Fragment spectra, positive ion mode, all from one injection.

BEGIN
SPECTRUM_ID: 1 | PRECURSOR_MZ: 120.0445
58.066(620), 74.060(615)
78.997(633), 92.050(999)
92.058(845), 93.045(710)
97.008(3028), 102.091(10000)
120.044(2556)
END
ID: Tentative composition C7H6NO+. The call may need more than this one scan. tR 215 s.

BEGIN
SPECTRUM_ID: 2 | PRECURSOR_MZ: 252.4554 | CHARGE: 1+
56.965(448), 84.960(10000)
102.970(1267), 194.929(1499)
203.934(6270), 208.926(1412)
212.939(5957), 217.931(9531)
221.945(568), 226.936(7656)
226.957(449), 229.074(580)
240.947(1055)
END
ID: Likely inorganic or metal-containing ion. tR 215 s.

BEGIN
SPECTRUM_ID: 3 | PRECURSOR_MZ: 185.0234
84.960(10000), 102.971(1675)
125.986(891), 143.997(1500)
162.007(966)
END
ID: Probably not a sample metabolite as such: calcium adduct ion, CaC5H9N2O3+. tR 215 s.

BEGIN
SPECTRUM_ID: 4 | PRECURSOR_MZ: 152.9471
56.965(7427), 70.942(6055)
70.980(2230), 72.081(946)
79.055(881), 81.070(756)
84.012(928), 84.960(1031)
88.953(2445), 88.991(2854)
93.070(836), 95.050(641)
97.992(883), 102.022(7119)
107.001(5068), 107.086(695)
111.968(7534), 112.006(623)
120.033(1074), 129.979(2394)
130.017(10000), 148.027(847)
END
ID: No confident formula. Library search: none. tR 216 s.

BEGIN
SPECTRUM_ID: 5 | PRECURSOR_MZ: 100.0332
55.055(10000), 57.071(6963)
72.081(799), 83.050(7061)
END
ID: Low-mass fragments fit 55.055 C4H7+. No confident formula. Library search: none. tR 217 s.

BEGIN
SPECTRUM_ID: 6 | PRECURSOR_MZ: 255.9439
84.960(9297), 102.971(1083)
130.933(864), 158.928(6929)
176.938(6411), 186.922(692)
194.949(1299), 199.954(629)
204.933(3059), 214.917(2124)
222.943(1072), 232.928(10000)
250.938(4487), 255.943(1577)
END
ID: Likely inorganic or metal-containing ion. tR 218 s.

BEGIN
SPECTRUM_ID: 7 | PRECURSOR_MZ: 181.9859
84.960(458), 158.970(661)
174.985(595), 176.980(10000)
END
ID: Likely inorganic or metal-containing ion. tR 218 s.

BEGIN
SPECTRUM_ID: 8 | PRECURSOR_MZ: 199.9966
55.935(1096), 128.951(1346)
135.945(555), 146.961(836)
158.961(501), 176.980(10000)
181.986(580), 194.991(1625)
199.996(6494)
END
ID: Likely inorganic or metal-containing ion. tR 219 s.

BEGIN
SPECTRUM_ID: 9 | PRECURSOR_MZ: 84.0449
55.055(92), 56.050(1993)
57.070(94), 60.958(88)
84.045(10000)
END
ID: Neutral losses: CO to 56.050. Likely formula C4H5NO ([M+H]+, ion C4H6NO+). A better scan would help confirm this. tR 220 s.

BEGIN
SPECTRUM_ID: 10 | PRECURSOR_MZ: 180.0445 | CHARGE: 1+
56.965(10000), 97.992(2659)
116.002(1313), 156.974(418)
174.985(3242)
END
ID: Probably not a sample metabolite as such: calcium adduct ion, CaC6H10N3O+. tR 222 s.

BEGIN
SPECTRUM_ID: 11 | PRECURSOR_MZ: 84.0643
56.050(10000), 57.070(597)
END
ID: No confident formula. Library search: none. tR 222 s.

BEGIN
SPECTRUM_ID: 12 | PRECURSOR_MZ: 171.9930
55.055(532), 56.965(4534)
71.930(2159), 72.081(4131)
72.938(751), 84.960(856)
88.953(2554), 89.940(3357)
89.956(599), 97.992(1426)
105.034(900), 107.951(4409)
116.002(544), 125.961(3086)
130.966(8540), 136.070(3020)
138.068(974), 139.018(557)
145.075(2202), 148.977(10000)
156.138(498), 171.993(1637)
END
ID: Probably not a sample metabolite as such: iron adduct ion, FeC4H8N2O2+. tR 223 s.

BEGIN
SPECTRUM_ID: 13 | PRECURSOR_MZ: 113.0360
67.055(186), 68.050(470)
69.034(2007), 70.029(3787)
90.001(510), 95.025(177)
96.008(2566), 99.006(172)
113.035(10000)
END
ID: Neutral losses: HNCO to 70.029. [M+H]+ of C4H4N2O2; best candidate, uncertain: Uracil, O=c1cc[nH]c(=O)[nH]1. tR 224 s.
Ranked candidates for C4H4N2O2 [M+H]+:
- Uracil, O=c1cc[nH]c(=O)[nH]1, p=52%
- other, p=48%

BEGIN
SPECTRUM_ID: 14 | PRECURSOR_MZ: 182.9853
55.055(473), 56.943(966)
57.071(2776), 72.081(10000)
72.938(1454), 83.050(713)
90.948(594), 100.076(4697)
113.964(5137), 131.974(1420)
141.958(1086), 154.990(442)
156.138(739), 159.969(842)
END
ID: Probably not a sample metabolite as such: iron adduct ion, FeC5H7N2O2+. A better scan would help confirm this. tR 224 s.

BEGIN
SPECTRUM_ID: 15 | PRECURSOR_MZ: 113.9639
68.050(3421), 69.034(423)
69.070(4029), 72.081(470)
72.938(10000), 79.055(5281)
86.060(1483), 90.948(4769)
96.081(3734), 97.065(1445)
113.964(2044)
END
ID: Probably not a sample metabolite as such: iron adduct ion, FeC2H4NO+. tR 225 s.

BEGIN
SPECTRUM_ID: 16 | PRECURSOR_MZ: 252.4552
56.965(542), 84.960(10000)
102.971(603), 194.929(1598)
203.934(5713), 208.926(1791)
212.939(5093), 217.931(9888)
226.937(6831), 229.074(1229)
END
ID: Likely inorganic or metal-containing ion. tR 225 s.

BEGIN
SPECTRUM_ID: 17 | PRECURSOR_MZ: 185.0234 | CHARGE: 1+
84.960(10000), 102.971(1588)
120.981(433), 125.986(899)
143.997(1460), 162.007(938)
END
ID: Probably not a sample metabolite as such: calcium adduct ion, CaC5H9N2O3+. tR 226 s.

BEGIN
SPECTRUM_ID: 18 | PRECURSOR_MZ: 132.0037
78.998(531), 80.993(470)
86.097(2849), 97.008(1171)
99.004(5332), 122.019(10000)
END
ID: Probably not a sample metabolite as such: magnesium adduct ion, MgC4H5O2Na+. tR 226 s.

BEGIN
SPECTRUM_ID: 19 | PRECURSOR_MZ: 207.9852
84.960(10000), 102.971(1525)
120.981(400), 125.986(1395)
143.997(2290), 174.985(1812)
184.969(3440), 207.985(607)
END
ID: Likely inorganic or metal-containing ion. tR 226 s.

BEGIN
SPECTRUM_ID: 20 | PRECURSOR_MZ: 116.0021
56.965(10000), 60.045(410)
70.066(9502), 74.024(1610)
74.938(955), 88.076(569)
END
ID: No confident formula. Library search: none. tR 227 s.

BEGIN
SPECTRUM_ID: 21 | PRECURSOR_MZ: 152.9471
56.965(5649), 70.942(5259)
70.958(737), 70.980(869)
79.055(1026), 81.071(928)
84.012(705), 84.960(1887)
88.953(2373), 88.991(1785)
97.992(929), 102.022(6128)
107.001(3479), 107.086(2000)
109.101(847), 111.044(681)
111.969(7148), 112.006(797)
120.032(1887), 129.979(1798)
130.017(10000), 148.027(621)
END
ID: No confident formula. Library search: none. tR 228 s.

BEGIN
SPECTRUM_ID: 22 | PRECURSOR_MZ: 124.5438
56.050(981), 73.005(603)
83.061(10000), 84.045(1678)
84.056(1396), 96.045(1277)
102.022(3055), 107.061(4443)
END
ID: No confident formula. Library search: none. tR 228 s.

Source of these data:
Acquired on: Q Exactive Plus
Material: backyard soil
Extract: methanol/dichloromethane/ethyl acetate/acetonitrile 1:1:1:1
Setting: city: Mustang
State: OK
Method: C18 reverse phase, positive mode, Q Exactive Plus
Data set: Universtiy of Oklahoma USA soils 2019
Accession: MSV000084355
